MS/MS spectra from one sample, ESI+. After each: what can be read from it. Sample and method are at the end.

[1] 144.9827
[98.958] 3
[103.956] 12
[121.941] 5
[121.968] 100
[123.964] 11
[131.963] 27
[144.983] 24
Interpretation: Likely inorganic or metal-containing ion. Retention time: 773 s.

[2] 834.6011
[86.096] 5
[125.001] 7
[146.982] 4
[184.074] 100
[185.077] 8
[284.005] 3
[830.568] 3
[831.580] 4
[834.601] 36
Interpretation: The ion is C48H85NO8P+. This scan alone may not settle the call. Retention time: 761 s.

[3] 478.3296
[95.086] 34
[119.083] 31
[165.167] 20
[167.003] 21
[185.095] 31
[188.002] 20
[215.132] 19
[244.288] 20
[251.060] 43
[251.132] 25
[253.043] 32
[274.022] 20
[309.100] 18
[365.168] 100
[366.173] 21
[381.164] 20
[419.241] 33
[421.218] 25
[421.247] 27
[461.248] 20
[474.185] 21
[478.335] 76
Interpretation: Tentative composition C24H49NO6P+. This scan alone may not settle the call. Retention time: 753 s.

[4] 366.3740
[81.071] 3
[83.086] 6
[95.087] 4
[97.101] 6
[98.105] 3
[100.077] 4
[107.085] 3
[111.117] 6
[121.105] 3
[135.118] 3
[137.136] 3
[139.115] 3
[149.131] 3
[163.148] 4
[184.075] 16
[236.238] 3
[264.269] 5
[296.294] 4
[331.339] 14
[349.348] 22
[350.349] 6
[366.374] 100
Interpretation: Losses from the precursor: NH3 to 349.348. Retention time: 752 s.

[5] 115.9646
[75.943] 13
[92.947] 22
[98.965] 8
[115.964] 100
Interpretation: Likely inorganic or metal-containing ion. This scan alone may not settle the call. Retention time: 758 s.

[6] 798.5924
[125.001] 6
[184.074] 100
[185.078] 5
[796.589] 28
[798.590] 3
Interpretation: Tentative composition C45H83NO8P+. Retention time: 777 s.

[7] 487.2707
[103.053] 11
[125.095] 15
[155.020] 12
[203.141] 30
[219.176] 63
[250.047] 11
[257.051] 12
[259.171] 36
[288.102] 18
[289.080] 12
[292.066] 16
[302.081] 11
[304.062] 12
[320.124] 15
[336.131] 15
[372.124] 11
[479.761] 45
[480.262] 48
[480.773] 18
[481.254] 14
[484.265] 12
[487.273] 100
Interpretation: Unassigned. Retention time: 747 s.

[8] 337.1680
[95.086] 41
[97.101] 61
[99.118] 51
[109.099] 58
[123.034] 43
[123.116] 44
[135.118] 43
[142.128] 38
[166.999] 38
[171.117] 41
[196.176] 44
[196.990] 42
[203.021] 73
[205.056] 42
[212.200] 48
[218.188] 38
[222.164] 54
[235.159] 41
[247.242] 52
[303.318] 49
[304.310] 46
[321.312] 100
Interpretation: Unassigned. Retention time: 752 s.

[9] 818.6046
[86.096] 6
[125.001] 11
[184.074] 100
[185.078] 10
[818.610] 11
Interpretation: The ion is C48H85NO7P+. This scan alone may not settle the call. Retention time: 763 s.

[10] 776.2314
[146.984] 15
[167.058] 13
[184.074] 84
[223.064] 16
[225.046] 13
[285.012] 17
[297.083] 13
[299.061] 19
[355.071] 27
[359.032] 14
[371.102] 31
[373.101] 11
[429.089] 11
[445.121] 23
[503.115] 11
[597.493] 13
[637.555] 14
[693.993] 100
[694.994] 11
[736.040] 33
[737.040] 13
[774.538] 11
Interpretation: Likely siloxane background ion. This scan alone may not settle the call. Retention time: 775 s.

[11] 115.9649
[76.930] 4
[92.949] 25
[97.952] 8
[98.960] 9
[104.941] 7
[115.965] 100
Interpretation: Likely inorganic or metal-containing ion. Retention time: 729 s.

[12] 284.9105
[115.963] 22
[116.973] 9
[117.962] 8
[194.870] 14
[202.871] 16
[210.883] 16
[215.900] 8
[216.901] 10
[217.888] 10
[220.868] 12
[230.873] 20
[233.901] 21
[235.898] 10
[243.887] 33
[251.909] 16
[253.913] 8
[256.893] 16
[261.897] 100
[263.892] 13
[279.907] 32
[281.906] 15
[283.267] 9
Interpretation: Likely inorganic or metal-containing ion. Retention time: 785 s.

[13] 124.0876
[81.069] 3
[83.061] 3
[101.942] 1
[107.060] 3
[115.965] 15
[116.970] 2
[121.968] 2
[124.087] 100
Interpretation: Tentative composition C6H10N3+. Retention time: 739 s.

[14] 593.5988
[299.311] 3
[309.329] 23
[310.310] 100 = C20H40NO+
[311.310] 25
[327.340] 9
[339.342] 4
[408.224] 3
[593.594] 35 = C38H77N2O2+ precursor
Interpretation: Tentatively CCCCCCCCCCCCCCCCCC(=O)NCCNC(=O)CCCCCCCCCCCCCCCCC or a related isomer (C38H76N2O2, [M+H]+). This scan alone may not settle the call. Retention time: 779 s.
Structure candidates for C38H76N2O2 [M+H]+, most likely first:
- CCCCCCCCCCCCCCCCCC(=O)NCCNC(=O)CCCCCCCCCCCCCCCCC 0.62
- CC(C)CCCCCCCCCCCCCCC(=O)NCCNC(=O)CCCCCCCCCCCCCCC(C)C 0.04
- not listed 0.34

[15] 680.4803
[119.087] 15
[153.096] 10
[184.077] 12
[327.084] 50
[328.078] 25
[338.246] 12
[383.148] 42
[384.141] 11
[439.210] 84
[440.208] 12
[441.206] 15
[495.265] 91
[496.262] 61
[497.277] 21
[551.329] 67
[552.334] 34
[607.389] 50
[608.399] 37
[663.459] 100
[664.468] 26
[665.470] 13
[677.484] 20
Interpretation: The ion is C42H67NO4P+. Retention time: 729 s.

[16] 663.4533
[121.103] 6
[123.027] 6
[163.985] 8
[184.076] 17
[251.049] 10
[293.132] 8
[327.081] 29
[328.075] 9
[383.148] 25
[384.136] 8
[439.206] 37 = C26H32O4P+
[440.210] 19 = C26H33O4P+•
[495.269] 100 = C30H40O4P+
[496.275] 31 = C30H41O4P+•
[551.327] 38 = C34H48O4P+
[552.330] 19
[607.390] 51 = C38H56O4P+ loss of C4H8
[608.404] 13
[660.523] 6
[661.310] 8
[661.530] 10
[663.457] 75 = C42H64O4P+ precursor
Interpretation: Likely Tris(2,4-di-tert-butylphenyl)phosphate, CC(C)(C)c1ccc(OP(=O)(Oc2ccc(C(C)(C)C)cc2C(C)(C)C)Oc2ccc(C(C)(C)C)cc2C(C)(C)C)c(C(C)(C)C)c1 or a close isomer (C42H63O4P, [M+H]+). Retention time: 743 s.
Structure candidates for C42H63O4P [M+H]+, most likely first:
- Tris(2,4-di-tert-butylphenyl)phosphate, CC(C)(C)c1ccc(OP(=O)(Oc2ccc(C(C)(C)C)cc2C(C)(C)C)Oc2ccc(C(C)(C)C)cc2C(C)(C)C)c(C(C)(C)C)c1 0.43
- tris(2,6-ditert-butylphenyl) phosphate, CC(C)(C)c1cccc(C(C)(C)C)c1OP(=O)(Oc1c(C(C)(C)C)cccc1C(C)(C)C)Oc1c(C(C)(C)C)cccc1C(C)(C)C 0.05
- tris(2,3-ditert-butylphenyl) phosphate, CC(C)(C)c1cccc(OP(=O)(Oc2cccc(C(C)(C)C)c2C(C)(C)C)Oc2cccc(C(C)(C)C)c2C(C)(C)C)c1C(C)(C)C 0.04
- not listed 0.48

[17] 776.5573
[86.097] 5 = C5H12N+
[118.091] 4
[125.000] 6 = C2H6O4P+
[146.982] 22
[184.074] 100 = C5H15NO4P+
[385.273] 4
[575.503] 8 = C37H67O4+
[576.511] 3
[597.490] 8
[693.993] 8
[721.476] 4
Interpretation: Tentative composition C45H79NO7P+. Retention time: 729 s.

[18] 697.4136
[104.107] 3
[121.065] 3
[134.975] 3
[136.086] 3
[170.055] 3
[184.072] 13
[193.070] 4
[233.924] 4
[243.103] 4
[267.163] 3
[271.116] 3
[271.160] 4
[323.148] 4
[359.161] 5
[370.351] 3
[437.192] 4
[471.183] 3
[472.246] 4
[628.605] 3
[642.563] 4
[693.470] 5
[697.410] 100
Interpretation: Not annotated. Retention time: 745 s.

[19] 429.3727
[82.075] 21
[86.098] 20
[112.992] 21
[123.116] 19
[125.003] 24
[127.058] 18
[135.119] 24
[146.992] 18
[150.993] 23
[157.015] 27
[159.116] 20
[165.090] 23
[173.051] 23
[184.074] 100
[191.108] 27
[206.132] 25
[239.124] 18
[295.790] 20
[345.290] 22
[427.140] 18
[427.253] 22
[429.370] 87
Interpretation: Not annotated. Retention time: 783 s.

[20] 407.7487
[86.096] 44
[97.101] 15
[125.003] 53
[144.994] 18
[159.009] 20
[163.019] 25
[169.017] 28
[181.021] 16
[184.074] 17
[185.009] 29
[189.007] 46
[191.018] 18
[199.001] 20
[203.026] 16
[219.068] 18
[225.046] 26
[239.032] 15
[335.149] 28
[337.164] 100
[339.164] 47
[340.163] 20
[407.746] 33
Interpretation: No confident match or formula. Retention time: 752 s.

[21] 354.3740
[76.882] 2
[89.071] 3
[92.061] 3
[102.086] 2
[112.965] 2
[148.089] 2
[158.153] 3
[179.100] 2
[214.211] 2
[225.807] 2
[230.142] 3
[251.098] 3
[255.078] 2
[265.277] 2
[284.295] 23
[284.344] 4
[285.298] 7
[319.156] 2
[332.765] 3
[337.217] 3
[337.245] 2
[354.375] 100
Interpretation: Ion C23H48NO+, likely [M+H]+ of C23H47NO; structure open. Retention time: 733 s.

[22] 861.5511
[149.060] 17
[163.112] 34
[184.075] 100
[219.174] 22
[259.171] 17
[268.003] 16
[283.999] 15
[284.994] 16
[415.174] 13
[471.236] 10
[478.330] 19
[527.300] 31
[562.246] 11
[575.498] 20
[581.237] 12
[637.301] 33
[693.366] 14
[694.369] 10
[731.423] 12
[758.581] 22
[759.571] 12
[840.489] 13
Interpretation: Not annotated. Retention time: 749 s.

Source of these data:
Species: Homo sapiens
MS platform: maXis 4G
Preparation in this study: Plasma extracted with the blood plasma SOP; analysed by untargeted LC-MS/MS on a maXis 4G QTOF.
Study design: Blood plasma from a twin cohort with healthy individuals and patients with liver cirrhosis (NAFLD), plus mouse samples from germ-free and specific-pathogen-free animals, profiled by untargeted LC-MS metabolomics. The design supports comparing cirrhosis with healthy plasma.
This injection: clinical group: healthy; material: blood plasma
Study: Nobel twin study blood plasma
